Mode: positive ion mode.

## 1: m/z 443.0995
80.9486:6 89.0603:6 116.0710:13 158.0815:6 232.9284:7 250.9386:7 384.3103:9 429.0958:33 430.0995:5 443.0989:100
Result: Small ions: 116.0710 C5H10NO2+, 89.0603 C4H9O2+. Often a marker: 89.0603 (polyethylene glycol unit); isomers are possible. No confident formula. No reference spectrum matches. Observed at 2.5 min.

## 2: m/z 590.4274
71.0863:31[C5H11+] 85.1018:23[C6H13+] 87.0447:13[C4H7O2+] 89.0603:100 121.0651:20[C8H9O+] 133.0861:64 147.0806:10[C10H11O+] 165.0914:17[C10H13O2+] 247.2056:27[C17H27O+] 291.2319:24[C19H31O2+]
Result: Tentatively CCCCCCCCCc1ccc(OCCOCCOCCOCCOCCOCCOCCOCCO)cc1 or a related isomer (C31H56O9, [M+NH4]+). Likely class: Phenol ethers. Observed at 2.5 min.
Chance of each structure for C31H56O9 [M+NH4]+: CCCCCCCCCc1ccc(OCCOCCOCCOCCOCCOCCOCCOCCO)cc1 (0.42); CCCCCCC(C)(C)c1ccc(OCCOCCOCCOCCOCCOCCOCCOCCO)cc1 (0.07); CCC(C)CCC(CC)c1ccc(OCCOCCOCCOCCOCCOCCOCCOCCO)cc1 (0.03); something else (0.48)

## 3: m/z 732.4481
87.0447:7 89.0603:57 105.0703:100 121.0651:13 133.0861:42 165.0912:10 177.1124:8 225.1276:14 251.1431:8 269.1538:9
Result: Small ions: 105.0703 C8H9+, 89.0603 C4H9O2+, 87.0447 C4H7O2+. Often a marker: 89.0603 (polyethylene glycol unit); isomers are possible. No confident formula. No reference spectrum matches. Observed at 2.5 min.

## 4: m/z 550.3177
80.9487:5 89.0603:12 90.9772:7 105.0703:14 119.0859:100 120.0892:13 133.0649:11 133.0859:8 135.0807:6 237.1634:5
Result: Small ions: 119.0859 C9H11+, 105.0703 C8H9+, 89.0603 C4H9O2+. No confident formula. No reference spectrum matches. Observed at 2.6 min.

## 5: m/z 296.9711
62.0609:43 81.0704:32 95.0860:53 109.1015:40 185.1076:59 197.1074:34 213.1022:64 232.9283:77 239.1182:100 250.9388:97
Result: Small ions: 95.0860 C7H11+, 81.0704 C6H9+, 62.0609 C2H8NO+. No confident formula. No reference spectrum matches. Observed at 2.6 min.

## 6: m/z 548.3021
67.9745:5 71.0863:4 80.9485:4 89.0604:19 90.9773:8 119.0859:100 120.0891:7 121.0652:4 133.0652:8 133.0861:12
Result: Small ions: 119.0859 C9H11+, 89.0604 C4H9O2+. Often a marker: 89.0604 (polyethylene glycol unit); isomers are possible. No confident formula. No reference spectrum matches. Observed at 2.6 min.

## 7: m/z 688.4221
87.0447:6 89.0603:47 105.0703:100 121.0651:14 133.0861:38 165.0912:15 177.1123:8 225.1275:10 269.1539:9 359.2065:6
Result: Small ions: 105.0703 C8H9+, 89.0603 C4H9O2+, 87.0447 C4H7O2+. Often a marker: 89.0603 (polyethylene glycol unit); isomers are possible. No confident formula. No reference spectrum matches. Observed at 2.6 min.

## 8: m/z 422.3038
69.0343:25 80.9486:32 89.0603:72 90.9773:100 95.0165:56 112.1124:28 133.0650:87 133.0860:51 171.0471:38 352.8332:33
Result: Tentative composition C23H45KNO3+. Another ion of the same compound would help confirm this. Some main peaks are unassigned, so the spectrum may be mixed. Observed at 2.6 min.

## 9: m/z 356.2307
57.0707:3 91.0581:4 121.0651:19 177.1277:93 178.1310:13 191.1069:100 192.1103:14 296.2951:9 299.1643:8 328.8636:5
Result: C23H31O3+; most likely C23H30O3 as [M+H]+. No structure assigned. Likely class: Benzene and substituted derivatives. What was isolated is the M+1 isotope of that ion. Observed at 2.6 min.

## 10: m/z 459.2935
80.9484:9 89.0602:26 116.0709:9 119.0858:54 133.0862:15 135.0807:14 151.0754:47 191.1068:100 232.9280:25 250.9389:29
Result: Small ions: 119.0858 C9H11+, 116.0709 C5H10NO2+, 89.0602 C4H9O2+. Often a marker: 89.0602 (polyethylene glycol unit); isomers are possible. No confident formula. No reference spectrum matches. Observed at 2.6 min.

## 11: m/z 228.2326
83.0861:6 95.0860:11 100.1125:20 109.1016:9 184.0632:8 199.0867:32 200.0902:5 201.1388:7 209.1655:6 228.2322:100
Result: Tentative composition C14H30NO+. The call may need more than this one scan. Observed at 2.6 min.

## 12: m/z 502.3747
71.0863:30[C5H11+] 85.1018:25[C6H13+] 89.0603:100 121.0651:45[C8H9O+] 133.0861:68 147.0805:10[C10H11O+] 165.0912:33[C10H13O2+] 247.2056:22[C17H27O+] 291.2319:18 371.1631:11
Result: Tentatively CCCCCCCCCc1ccc(OCCOCCOCCOCCOCCOCCO)cc1 (C27H48O7, [M+NH4]+). Observed at 2.7 min.
Chance of each structure for C27H48O7 [M+NH4]+: CCCCCCCCCc1ccc(OCCOCCOCCOCCOCCOCCO)cc1 (0.55); CCCCCCCCCc1ccccc1OCCOCCOCCOCCOCCOCCO (0.03); something else (0.42)

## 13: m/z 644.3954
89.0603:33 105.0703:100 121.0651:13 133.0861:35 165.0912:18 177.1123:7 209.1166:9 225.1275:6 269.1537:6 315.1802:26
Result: Small ions: 105.0703 C8H9+, 89.0603 C4H9O2+. Often a marker: 89.0603 (polyethylene glycol unit); isomers are possible. No confident formula. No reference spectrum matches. Observed at 2.7 min.

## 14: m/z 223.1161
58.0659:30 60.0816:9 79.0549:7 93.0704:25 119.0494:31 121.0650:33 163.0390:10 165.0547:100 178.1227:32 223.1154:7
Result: Composition C12H16NO3+; not identified further. What was isolated is the M+1 isotope of that ion. Observed at 2.7 min.

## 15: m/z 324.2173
64.9782:62 80.9485:100 81.0705:33[C6H9+] 90.9771:32 95.0861:49[C7H11+] 109.1016:41[C8H13+] 149.0235:72[C8H5O3+] 232.9281:42 250.9379:45 274.9160:29
Result: Tentative composition C18H30NO4+. Observed at 2.7 min.

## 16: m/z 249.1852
79.0550:3 118.0780:2 133.1014:4 150.0677:30[C9H10O2+•] 160.1248:9 161.0962:100[C11H13O+] 162.0996:10 176.1198:7 191.0704:5 218.0925:3
Result: C16H25O2+; most likely C16H24O2 as [M+H]+. No structure assigned. Observed at 2.7 min.

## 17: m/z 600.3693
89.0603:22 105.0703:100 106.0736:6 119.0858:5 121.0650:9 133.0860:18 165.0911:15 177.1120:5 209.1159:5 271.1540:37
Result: Small ions: 119.0858 C9H11+, 105.0703 C8H9+, 89.0603 C4H9O2+. Often a marker: 89.0603 (polyethylene glycol unit); isomers are possible. No confident formula. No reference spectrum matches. Observed at 2.7 min.

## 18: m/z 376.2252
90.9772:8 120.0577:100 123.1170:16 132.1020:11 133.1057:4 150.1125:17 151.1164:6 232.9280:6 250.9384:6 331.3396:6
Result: Small ions: 150.1125 C6H16NO3+. Ranked ion formulas (unconfirmed): C18H35NO5P+ (49% of fragment height). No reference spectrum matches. Observed at 2.7 min.

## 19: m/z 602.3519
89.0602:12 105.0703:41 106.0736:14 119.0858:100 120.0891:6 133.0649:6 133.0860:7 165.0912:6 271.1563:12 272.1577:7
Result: Small ions: 119.0858 C9H11+, 105.0703 C8H9+, 89.0602 C4H9O2+. No confident formula. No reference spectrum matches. Observed at 2.7 min.

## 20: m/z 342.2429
80.9485:4 82.9455:1 146.0601:1 157.0652:2[C11H9O+] 174.0552:4[C10H8NO2+] 186.2216:1 240.2323:1 314.2477:39[C21H32NO+] 315.2510:7 342.2427:100[C22H32NO2+ (precursor)]
Result: Tentatively 4-(dodecylamino)naphthalene-1,2-dione, CCCCCCCCCCCCNC1=CC(=O)C(=O)c2ccccc21 or a related isomer (C22H31NO2, [M+H]+). Observed at 2.7 min.
Chance of each structure for C22H31NO2 [M+H]+: 4-(dodecylamino)naphthalene-1,2-dione, CCCCCCCCCCCCNC1=CC(=O)C(=O)c2ccccc21 (0.62); something else (0.38)

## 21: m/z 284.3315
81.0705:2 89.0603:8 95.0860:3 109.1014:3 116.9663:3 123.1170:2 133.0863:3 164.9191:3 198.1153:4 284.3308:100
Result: Tentative composition C19H42N+. The call may need more than this one scan. Observed at 2.8 min.

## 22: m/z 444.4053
80.9485:10 89.0603:8 116.0710:10[C5H10NO2+] 132.1020:15[C6H14NO2+] 133.0859:5 158.0814:5[C7H12NO3+] 194.1389:10[C8H20NO4+] 250.9390:5 384.3096:5 444.4050:100[C26H54NO4+ (precursor)]
Result: Tentative composition C26H54NO4+. Observed at 2.8 min.
Chance of each structure for C26H54NO4 [M]+: CCCCCCCCC=CCCCCCCCC[N+](CCO)(CCO)CCOCCO (in silico) (0.15); something else (0.85)

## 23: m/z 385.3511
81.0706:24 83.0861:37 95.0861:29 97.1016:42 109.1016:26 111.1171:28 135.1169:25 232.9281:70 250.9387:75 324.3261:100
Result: Composition C23H46NO3+; not identified further. What was isolated is the M+1 isotope of that ion. Observed at 2.8 min.

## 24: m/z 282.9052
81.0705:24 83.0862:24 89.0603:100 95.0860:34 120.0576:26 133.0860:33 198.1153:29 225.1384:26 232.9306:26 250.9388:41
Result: Small ions: 81.0705 C6H9+. No confident formula. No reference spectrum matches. Observed at 2.8 min.

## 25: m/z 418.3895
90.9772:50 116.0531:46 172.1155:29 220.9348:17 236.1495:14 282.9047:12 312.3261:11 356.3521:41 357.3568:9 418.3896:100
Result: No confident formula. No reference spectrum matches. Observed at 2.8 min.

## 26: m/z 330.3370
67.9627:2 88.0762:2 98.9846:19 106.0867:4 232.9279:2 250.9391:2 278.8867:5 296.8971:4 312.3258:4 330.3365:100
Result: Tentative composition C20H44NO2+. The call may need more than this one scan. Observed at 2.8 min.

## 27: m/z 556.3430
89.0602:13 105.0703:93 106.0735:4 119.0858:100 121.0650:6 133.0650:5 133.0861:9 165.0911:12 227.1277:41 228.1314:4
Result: Small ions: 119.0858 C9H11+, 105.0703 C8H9+, 89.0602 C4H9O2+. No confident formula. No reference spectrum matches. Observed at 2.8 min.

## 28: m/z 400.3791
71.0863:3[C5H11+] 85.1018:2[C6H13+] 88.0762:2[C4H10NO+] 89.0603:3 129.0546:3[C6H9O3+] 132.1020:14[C6H14NO2+] 147.0652:2 150.1125:22[C6H16NO3+] 356.3520:5[C22H46NO2+] 400.3784:100[C24H50NO3+ (precursor)]
Result: Tentative composition C24H50NO3+. Observed at 2.8 min.

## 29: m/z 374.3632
68.0026:2 88.0763:3[C4H10NO+] 90.9772:1 102.0918:2[C5H12NO+] 150.1123:1 177.1275:2 312.3261:39[C20H42NO+] 313.3294:7 356.3527:3[C22H46NO2+] 374.3630:100[C22H48NO3+ (precursor)]
Result: [M+H]+ of C22H47NO3; probably 2-[hexadecyl-[2-(2-hydroxyethoxy)ethyl]amino]ethanol, CCCCCCCCCCCCCCCCN(CCO)CCOCCO or a near isomer. Likely class: Organonitrogen compounds. Observed at 2.9 min.
Chance of each structure for C22H47NO3 [M+H]+: 2-[hexadecyl-[2-(2-hydroxyethoxy)ethyl]amino]ethanol, CCCCCCCCCCCCCCCCN(CCO)CCOCCO (0.70); something else (0.30)

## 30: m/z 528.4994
57.0707:60[C4H9+] 68.0561:75 71.0863:100[C5H11+] 80.9485:60 85.1019:90[C6H13+] 89.0604:52 105.0704:39[C8H9+] 129.0550:78[C6H9O3+] 147.0652:79[C6H11O4+] 256.2637:60[C16H34NO+]
Result: Tentative composition C32H66NO4+. Another ion of the same compound would help confirm this. Observed at 2.9 min.

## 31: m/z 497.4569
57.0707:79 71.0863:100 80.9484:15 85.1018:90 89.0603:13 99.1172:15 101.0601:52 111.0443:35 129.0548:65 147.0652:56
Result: Ranked ion formulas (unconfirmed): C31H61O4+ (79% of fragment height). If right, neutral C31H60O4, [M+H]+. If C31H61O4+: assigned ions: 147.0652 C6H11O4+, 129.0548 C6H9O3+, 111.0443 C6H7O2+, 101.0601 C5H9O2+, 99.1172 C7H15+, 85.1018 C6H13+, 71.0863 C5H11+, 57.0707 C4H9+. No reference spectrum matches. Observed at 2.9 min.

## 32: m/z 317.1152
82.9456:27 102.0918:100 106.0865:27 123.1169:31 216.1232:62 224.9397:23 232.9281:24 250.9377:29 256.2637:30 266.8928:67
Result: Small ions: 106.0865 C4H12NO2+, 102.0918 C5H12NO+. No confident formula. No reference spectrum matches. Observed at 2.9 min.

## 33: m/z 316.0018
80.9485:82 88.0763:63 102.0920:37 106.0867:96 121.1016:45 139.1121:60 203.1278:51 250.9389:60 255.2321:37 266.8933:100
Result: Small ions: 106.0867 C4H12NO2+, 102.0920 C5H12NO+, 88.0763 C4H10NO+. No confident formula. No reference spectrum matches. Observed at 2.9 min.

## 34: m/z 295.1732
133.0651:42[C9H9O+] 134.0731:20[C9H10O+•] 135.0807:100[C9H11O+] 151.0757:28[C9H11O2+] 164.9202:31 165.0372:48[C9H9OS+] 167.0527:13[C9H11OS+] 179.0528:20[C10H11OS+] 183.0921:15 266.8935:26
Result: Tentative composition C17H27O2S+. Observed at 2.9 min.

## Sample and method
Organism or sample type: Mus musculus
Mass spectrometer: Q Exactive Plus
Strain: Neuro-2a
Material: cells
Treatment: imidacloprid
Data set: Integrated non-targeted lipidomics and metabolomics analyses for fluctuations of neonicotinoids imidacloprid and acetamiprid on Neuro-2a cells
